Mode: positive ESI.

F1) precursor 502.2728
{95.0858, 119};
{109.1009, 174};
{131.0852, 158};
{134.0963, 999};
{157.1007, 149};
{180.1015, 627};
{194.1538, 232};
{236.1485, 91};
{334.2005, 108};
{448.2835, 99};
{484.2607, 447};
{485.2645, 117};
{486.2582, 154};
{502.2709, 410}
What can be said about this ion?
Mass differences fit H2O to 484.2607. Fragments with one fitting formula: 157.1007 C12H13+, 134.0963 C9H12N+, 131.0852 C10H11+, 109.1009 C8H13+, 95.0858 C7H11+. Formula: undetermined. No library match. It comes off at 750 s.

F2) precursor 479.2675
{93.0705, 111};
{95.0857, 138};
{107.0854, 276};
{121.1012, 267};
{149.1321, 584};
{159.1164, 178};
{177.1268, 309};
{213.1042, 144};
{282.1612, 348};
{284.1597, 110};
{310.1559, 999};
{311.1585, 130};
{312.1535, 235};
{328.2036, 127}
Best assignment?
Fragments with one fitting formula: 159.1164 C12H15+, 149.1321 C11H17+, 107.0854 C8H11+, 95.0857 C7H11+, 93.0705 C7H9+. Formula: undetermined. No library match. It comes off at 750 s.

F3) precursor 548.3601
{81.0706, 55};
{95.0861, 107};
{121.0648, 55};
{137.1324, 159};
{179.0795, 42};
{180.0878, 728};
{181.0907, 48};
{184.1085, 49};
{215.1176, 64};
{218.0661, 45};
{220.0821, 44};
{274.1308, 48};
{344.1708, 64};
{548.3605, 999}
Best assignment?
Fragments with one fitting formula: 95.0861 C7H11+, 81.0706 C6H9+. Formula: undetermined. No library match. It comes off at 756 s.

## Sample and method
Source: Tethya (sponge)
Method: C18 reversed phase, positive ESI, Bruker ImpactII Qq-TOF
Extract: dichloromethane-methanol (1:1)
Setting: Solomon Islands
Material: frozen sponge tissue
Data set: Mass spec data for marine sponges of disparate phylogeny
Keywords: Marine sponge, Natural products
